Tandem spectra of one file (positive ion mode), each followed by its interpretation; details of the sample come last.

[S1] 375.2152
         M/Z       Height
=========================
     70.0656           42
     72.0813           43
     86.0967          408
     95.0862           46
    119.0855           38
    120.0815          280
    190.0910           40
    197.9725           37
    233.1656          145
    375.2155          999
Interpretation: Small ions: 120.0815 C8H10N+, 119.0855 C9H11+, 95.0862 C7H11+, 86.0967 C5H12N+, 72.0813 C4H10N+, 70.0656 C4H8N+. No formula scored well. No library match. tR 3.8 min.

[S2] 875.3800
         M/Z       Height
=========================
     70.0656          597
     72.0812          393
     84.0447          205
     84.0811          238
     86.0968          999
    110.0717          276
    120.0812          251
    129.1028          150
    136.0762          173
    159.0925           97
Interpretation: Small ions: 159.0925 C10H11N2+, 136.0762 C8H10NO+, 120.0812 C8H10N+, 110.0717 C5H8N3+, 86.0968 C5H12N+, 84.0811 C5H10N+, 84.0447 C4H6NO+, 72.0812 C4H10N+, 70.0656 C4H8N+. No formula scored well. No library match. tR 3.9 min.

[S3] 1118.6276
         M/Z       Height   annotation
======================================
     70.0656          703     C4H8N+
     72.0813          378    C4H10N+
     86.0967          510    C5H12N+
    125.0713          405   C6H9N2O+
    159.0923          331  C10H11N2+
    199.1812          519 C11H23N2O+
    227.1762          999 C12H23N2O2+
    256.1454          438 C15H18N3O+
    284.1400          434 C16H18N3O2+
    326.2440          333 C17H32N3O3+
Interpretation: Ion C56H84N11O13+, likely [M+H]+ of C56H83N11O13; structure open. Class: Polypeptides. Estimated probability 0.74. tR 3.8 min.
Structure candidates for C56H83N11O13 [M+H]+, most likely first: CC(C)CC(N)C(=O)NC(CC(C)C)C(=O)NC(C(=O)NC(C(=O)NC(Cc1ccc(O)cc1)C(=O)N1CCCC1C(=O)NC(Cc1c[nH]c2ccccc12)C(=O)NC(C(=O)NC(CCC(N)=O)C(=O)O)C(C)O)C(C)C)C(C)C (in silico), p=0.16; none of these, p=0.84

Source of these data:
Organism: Mus musculus
Acquired on: Q Exactive
Study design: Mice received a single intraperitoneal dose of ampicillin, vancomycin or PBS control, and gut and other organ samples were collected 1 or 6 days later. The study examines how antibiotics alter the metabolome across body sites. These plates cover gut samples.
Run details: material: colon; method: reverse phase C18, positive ESI, Q Exactive; extract: methanol-water (1:1)
Data set: ABX 3D Mouse Plates 1-16
